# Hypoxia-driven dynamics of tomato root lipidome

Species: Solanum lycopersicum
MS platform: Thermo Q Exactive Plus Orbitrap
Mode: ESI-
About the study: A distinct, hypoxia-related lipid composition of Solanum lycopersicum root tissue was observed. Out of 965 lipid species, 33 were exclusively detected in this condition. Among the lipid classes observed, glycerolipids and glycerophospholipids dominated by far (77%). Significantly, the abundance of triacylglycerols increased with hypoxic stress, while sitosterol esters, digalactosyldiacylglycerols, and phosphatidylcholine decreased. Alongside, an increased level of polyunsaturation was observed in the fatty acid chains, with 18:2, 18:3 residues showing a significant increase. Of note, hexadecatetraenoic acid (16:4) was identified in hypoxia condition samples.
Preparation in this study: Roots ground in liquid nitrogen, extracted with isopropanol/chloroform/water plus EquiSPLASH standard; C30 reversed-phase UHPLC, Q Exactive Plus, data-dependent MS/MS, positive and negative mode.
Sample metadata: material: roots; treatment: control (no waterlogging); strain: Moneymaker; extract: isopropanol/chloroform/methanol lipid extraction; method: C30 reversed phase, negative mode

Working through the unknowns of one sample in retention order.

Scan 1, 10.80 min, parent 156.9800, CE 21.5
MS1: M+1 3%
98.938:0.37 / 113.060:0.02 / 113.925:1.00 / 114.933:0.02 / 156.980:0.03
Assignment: Likely inorganic or metal-containing ion.

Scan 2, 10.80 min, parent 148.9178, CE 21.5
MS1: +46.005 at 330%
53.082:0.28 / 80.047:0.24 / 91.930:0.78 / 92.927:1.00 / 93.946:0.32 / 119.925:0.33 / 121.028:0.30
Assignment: Likely inorganic or metal-containing ion.

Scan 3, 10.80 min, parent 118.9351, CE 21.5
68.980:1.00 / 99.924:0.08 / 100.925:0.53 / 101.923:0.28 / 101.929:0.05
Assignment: Likely inorganic or metal-containing ion. The spectrum may be mixed.

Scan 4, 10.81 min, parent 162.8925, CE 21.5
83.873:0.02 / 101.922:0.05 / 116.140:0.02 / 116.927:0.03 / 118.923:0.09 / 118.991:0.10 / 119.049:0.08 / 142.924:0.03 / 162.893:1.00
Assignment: Likely inorganic or metal-containing ion. This scan alone may not settle the call. The spectrum may be mixed.

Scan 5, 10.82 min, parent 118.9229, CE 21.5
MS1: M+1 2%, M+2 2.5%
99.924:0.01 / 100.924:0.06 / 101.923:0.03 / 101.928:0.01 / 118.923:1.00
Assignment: Likely inorganic or metal-containing ion.

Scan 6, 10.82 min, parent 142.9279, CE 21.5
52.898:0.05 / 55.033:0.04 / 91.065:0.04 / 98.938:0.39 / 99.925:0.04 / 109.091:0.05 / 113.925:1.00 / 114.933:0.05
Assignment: Likely inorganic or metal-containing ion.

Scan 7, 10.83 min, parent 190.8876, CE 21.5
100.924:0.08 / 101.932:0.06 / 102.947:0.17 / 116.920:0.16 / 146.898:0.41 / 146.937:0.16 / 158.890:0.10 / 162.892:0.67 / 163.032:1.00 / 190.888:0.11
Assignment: Likely inorganic or metal-containing ion. The spectrum may be mixed.

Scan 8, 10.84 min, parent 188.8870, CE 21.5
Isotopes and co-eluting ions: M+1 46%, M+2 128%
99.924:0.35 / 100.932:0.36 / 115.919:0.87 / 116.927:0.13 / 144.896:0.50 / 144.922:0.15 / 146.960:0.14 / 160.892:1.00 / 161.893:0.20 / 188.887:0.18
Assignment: Likely inorganic or metal-containing ion.

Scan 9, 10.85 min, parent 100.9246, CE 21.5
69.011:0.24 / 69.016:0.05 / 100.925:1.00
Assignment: Likely inorganic or metal-containing ion. This scan alone may not settle the call. The spectrum may be mixed.

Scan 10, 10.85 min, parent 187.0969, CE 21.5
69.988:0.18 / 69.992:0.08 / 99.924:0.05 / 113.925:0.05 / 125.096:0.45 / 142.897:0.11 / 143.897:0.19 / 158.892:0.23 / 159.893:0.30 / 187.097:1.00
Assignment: Likely inorganic or metal-containing ion.

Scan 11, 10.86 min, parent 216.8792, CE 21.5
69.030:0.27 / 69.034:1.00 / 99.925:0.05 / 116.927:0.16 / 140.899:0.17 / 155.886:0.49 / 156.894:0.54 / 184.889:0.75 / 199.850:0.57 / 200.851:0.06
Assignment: Likely inorganic or metal-containing ion. The spectrum may be mixed.

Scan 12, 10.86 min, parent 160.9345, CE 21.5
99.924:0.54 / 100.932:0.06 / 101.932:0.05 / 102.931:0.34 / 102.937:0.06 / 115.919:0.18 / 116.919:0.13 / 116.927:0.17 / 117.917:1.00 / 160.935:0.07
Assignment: Likely inorganic or metal-containing ion. The spectrum may be mixed.

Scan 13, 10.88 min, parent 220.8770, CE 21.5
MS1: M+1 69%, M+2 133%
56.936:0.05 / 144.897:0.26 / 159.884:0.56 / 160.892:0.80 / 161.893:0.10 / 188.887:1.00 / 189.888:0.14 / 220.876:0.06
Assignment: Likely inorganic or metal-containing ion.

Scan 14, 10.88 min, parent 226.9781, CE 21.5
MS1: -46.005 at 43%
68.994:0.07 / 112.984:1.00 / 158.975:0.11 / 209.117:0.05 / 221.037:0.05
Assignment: Likely inorganic or metal-containing ion. This scan alone may not settle the call.

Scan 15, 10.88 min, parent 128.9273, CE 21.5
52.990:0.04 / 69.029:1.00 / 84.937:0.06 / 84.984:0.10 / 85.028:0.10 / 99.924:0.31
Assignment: Likely inorganic or metal-containing ion. This scan alone may not settle the call. The spectrum may be mixed.

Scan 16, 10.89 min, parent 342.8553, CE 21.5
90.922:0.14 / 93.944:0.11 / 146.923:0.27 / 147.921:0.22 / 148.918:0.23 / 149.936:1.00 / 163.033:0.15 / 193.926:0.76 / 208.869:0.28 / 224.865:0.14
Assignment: Likely inorganic or metal-containing ion.

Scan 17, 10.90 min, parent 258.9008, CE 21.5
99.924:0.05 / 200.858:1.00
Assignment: Likely inorganic or metal-containing ion. This scan alone may not settle the call.

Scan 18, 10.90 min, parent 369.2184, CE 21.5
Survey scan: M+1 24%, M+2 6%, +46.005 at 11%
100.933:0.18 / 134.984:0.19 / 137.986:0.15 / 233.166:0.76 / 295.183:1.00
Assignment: Ion formula probably C22H29N2O3-. This scan alone may not settle the call.

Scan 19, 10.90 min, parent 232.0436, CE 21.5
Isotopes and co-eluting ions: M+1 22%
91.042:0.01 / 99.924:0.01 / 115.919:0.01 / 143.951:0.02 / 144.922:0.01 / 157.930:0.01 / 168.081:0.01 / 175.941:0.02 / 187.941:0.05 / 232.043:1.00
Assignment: Likely inorganic or metal-containing ion.

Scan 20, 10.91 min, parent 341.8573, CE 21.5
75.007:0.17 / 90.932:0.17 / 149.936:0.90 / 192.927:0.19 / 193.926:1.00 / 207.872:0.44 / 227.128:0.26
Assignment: Likely inorganic or metal-containing ion.

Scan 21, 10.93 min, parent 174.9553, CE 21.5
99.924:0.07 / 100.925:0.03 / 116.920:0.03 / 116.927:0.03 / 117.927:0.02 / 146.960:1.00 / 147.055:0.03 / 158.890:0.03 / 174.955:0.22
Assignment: Likely inorganic or metal-containing ion.

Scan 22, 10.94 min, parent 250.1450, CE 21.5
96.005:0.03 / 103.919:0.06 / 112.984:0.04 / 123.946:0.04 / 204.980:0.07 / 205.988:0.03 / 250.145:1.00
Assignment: Likely inorganic or metal-containing ion.

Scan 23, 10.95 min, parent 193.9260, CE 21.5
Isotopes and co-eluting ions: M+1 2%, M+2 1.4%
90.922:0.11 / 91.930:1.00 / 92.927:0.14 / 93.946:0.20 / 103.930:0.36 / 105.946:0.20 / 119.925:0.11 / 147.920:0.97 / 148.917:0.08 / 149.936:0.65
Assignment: Likely inorganic or metal-containing ion.

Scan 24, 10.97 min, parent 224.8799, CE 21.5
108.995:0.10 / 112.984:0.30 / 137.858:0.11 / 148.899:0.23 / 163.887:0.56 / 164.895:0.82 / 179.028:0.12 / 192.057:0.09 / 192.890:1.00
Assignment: Likely inorganic or metal-containing ion.

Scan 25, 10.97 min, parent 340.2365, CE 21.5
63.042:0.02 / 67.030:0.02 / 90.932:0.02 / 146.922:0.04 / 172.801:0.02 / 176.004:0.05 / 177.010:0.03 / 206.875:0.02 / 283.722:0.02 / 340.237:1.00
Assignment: Ion formula probably C23H31O2-. The selected precursor is its M+1 isotope peak.

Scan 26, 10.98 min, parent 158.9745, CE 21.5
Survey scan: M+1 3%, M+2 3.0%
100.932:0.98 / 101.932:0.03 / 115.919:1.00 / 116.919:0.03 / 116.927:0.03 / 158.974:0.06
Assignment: Likely inorganic or metal-containing ion.

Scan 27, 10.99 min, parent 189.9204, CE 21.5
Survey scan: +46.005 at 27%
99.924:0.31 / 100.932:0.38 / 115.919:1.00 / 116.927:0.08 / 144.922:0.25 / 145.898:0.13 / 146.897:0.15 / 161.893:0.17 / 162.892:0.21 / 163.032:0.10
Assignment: Likely inorganic or metal-containing ion.

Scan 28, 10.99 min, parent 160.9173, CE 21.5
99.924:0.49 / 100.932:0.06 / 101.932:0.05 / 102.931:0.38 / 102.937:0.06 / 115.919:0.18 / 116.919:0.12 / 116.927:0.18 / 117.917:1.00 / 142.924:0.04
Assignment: Likely inorganic or metal-containing ion. The spectrum may be mixed.

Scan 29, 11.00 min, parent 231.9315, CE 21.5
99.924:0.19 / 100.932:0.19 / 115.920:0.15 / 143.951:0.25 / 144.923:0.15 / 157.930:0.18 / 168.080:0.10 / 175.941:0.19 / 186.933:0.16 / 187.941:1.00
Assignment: Likely inorganic or metal-containing ion. The spectrum may be mixed.

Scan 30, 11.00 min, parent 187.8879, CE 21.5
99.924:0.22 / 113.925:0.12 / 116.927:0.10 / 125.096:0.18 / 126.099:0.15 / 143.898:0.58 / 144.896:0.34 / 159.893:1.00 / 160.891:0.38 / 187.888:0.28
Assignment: Likely inorganic or metal-containing ion.

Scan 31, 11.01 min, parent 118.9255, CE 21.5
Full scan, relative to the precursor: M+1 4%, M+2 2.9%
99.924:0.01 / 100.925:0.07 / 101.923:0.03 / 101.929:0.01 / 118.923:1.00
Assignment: Likely inorganic or metal-containing ion.

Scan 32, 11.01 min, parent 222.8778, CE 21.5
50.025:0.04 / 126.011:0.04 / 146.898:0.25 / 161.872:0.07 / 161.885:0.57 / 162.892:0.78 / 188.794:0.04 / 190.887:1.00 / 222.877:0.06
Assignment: Likely inorganic or metal-containing ion.

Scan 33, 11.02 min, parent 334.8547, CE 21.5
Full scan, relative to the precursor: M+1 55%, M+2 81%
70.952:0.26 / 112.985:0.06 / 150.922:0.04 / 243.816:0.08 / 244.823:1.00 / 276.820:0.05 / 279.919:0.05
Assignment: Likely inorganic or metal-containing ion.

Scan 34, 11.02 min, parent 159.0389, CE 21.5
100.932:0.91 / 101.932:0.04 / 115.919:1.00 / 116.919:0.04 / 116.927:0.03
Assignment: Likely inorganic or metal-containing ion. The spectrum may be mixed.
